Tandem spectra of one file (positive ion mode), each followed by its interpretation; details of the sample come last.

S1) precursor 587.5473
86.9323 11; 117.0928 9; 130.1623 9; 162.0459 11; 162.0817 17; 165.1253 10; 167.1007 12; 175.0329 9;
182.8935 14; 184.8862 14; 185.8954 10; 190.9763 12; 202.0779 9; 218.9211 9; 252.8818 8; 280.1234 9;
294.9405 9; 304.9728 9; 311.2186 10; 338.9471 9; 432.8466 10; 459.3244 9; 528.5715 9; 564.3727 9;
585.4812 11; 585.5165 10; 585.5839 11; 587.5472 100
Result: Best ion formula, uncertain: C36H72N2NaO2+. Another ion of the same compound would help confirm this. RT 10.9 min.

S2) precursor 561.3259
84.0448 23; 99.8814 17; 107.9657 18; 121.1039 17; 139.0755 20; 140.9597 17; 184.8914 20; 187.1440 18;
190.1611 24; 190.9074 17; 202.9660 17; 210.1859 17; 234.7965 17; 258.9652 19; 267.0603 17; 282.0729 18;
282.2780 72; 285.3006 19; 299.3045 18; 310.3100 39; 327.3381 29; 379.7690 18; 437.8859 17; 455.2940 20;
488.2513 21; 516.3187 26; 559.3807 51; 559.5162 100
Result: Fragments with one fitting formula: 84.0448 C4H6NO+. Commonly read as 84.0448 (glutamate or glutamine fragment), though other structures fit. No confident formula. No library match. RT 10.4 min.

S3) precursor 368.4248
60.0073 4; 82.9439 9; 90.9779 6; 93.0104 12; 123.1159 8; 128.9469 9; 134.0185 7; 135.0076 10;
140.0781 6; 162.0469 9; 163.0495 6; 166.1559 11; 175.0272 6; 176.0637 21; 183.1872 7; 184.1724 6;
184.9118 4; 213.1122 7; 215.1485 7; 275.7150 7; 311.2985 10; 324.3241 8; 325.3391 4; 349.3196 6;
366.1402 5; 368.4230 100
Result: Best ion formula, uncertain: C25H54N+. RT 11.9 min.

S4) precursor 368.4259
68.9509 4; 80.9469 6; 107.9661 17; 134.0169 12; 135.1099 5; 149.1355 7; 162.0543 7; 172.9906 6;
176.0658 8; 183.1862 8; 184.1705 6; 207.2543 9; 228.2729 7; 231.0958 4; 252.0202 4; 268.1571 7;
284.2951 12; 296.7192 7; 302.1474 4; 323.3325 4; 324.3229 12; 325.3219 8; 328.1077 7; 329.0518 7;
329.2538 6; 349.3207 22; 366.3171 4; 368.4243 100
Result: Best ion formula, uncertain: C25H54N+. A better scan would help confirm this. RT 12.5 min.

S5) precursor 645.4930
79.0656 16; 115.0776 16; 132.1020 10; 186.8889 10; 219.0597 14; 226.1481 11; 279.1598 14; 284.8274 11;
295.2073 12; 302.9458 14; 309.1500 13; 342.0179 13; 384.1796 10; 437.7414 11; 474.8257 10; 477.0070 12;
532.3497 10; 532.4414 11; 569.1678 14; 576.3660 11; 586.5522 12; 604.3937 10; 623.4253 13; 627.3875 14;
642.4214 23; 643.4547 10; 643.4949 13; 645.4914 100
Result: Best ion formula, uncertain: C34H70NaO9+. Another ion of the same compound would help confirm this. Much of the strong signal is not assigned to this ion. RT 10.0 min.

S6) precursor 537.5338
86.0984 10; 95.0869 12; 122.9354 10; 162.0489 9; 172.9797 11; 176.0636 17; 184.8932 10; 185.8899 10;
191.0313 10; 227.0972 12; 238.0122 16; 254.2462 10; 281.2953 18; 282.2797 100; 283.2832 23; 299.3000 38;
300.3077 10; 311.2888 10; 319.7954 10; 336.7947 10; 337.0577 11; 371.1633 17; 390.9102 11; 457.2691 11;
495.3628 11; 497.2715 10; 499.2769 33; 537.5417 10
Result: Best ion formula, uncertain: C34H69N2O2+. Much of the strong signal is not assigned to this ion. RT 10.4 min.

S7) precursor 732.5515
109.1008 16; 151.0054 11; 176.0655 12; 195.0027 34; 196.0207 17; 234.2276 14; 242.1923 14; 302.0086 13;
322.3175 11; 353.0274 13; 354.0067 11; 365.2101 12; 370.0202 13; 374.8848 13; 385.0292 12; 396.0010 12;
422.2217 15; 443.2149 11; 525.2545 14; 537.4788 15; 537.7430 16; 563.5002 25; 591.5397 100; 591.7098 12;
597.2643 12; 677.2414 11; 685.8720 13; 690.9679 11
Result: Best ion formula, uncertain: C40H79NO8P+. RT 7.9 min.

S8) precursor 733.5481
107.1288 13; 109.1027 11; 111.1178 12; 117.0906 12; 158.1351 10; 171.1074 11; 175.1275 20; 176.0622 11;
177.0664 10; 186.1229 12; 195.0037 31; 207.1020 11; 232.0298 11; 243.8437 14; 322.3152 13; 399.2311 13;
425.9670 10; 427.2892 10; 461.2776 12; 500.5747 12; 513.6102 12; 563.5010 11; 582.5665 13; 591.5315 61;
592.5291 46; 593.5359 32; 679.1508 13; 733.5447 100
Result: Best ion formula, uncertain: C39H78N2O8P+. Another ion of the same compound would help confirm this. (p = 0.57). RT 10.0 min.
Peak assignments: 733.5447: precursor; 592.5291: C37H70NO4+; 461.2776: C22H42N2O6P+; 427.2892: C19H44N2O6P+; 207.1020: C12H15O3+; 117.0906: C6H13O2+; 111.1178: C8H15+

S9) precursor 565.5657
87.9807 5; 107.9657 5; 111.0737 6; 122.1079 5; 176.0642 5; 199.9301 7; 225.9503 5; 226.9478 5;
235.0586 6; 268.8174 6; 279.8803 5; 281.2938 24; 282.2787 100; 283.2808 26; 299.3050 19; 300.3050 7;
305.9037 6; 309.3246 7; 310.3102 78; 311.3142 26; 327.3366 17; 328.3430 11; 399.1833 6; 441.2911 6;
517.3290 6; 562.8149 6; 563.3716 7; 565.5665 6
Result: [M+H]+ of C36H72N2O2; probably N-[2-(hexadecanoylamino)ethyl]octadecanamide, CCCCCCCCCCCCCCCCCC(=O)NCCNC(=O)CCCCCCCCCCCCCCC or a near isomer. Class: Fatty Acyls. (p = 0.74). RT 10.4 min.
Peak assignments: 565.5665: precursor; 327.3366: C20H43N2O+; 310.3102: C20H40NO+; 309.3246: C20H41N2+; 299.3050: C18H39N2O+; 282.2787: C18H36NO+; 281.2938: C18H37N2+
Structure candidates for C36H72N2O2 [M+H]+, most likely first: N-[2-(hexadecanoylamino)ethyl]octadecanamide, CCCCCCCCCCCCCCCCCC(=O)NCCNC(=O)CCCCCCCCCCCCCCC (74%); none of these (26%)

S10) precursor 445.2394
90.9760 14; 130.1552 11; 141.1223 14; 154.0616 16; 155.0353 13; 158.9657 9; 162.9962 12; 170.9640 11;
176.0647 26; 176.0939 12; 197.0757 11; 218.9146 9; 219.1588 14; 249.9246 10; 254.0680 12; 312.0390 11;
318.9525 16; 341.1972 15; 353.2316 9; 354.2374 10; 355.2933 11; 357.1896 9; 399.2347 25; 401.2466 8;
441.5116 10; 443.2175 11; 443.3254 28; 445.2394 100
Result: Mass differences fit CO2 to 401.2466, CH2O2 to 399.2347. No confident formula. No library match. RT 11.8 min.

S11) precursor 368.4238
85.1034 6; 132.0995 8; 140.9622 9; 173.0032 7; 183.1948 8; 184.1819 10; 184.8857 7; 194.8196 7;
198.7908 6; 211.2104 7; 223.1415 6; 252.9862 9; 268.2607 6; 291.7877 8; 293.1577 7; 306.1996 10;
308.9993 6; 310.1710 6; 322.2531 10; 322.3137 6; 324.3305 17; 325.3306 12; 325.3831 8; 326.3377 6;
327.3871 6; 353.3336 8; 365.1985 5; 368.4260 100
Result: Best ion formula, uncertain: C25H54N+. A better scan would help confirm this. RT 9.8 min.

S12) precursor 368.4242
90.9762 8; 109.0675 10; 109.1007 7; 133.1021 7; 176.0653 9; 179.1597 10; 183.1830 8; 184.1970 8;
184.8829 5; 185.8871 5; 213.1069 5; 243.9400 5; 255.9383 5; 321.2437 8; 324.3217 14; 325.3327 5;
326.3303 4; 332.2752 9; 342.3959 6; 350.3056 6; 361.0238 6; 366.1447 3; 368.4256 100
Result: Best ion formula, uncertain: C25H54N+. A better scan would help confirm this. RT 11.4 min.

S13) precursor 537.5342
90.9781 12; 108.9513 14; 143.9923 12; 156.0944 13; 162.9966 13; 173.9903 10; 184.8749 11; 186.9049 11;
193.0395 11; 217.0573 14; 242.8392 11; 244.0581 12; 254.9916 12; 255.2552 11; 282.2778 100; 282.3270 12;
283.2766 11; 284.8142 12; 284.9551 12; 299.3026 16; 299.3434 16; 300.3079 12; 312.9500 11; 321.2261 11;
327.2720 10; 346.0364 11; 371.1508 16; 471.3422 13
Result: Best ion formula, uncertain: C34H69N2O2+. Much of the strong signal is not assigned to this ion. RT 11.0 min.

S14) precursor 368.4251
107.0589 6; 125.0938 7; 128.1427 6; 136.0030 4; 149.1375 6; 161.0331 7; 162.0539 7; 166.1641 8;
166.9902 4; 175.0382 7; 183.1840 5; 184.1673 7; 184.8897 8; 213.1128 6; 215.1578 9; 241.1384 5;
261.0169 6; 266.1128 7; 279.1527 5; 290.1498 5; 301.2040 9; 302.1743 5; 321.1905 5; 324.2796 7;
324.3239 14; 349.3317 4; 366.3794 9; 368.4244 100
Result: Best ion formula, uncertain: C25H54N+. RT 10.9 min.

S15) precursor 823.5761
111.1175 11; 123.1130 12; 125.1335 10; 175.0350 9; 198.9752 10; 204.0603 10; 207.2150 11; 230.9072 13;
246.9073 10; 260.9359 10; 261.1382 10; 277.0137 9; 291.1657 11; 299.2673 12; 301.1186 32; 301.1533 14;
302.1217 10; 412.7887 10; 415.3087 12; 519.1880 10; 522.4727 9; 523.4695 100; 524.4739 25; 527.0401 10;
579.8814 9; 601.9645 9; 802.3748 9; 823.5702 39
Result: Fragments with one fitting formula: 111.1175 C8H15+. No confident formula. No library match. RT 8.9 min.

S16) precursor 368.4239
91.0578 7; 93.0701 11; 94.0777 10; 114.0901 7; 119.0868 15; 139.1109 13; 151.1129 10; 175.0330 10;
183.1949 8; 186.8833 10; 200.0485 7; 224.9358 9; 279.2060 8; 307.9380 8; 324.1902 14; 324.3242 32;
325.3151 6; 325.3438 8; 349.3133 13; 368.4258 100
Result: Best ion formula, uncertain: C25H54N+. A better scan would help confirm this. RT 9.3 min.

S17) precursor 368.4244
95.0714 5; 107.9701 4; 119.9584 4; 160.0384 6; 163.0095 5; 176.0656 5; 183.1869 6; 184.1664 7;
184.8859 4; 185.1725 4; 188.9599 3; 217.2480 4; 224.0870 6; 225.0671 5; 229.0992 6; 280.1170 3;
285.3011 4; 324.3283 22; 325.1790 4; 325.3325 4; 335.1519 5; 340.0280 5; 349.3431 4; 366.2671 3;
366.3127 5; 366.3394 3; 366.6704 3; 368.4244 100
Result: Best ion formula, uncertain: C25H54N+. A better scan would help confirm this. RT 10.4 min.

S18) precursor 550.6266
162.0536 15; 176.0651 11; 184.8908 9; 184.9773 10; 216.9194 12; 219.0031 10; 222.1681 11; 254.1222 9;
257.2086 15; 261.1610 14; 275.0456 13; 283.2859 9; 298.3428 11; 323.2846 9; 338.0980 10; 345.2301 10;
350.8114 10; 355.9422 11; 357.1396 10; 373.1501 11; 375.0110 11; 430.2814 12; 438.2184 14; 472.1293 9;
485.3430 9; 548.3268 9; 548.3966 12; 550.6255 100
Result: Best ion formula, uncertain: C38H80N+. A better scan would help confirm this. Much of the strong signal is not assigned to this ion. RT 10.8 min.

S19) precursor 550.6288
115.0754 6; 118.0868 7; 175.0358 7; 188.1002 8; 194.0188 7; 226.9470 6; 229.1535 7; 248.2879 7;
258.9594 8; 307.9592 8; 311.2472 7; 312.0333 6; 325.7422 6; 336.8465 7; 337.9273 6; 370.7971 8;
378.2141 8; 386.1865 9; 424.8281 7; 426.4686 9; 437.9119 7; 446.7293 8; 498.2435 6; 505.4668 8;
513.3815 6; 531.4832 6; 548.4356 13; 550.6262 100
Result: Best ion formula, uncertain: C38H80N+. RT 10.0 min.

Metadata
Mass spectrometer: maXis
Run type: blank
Title: CF Strains Todd Hewitt Agar
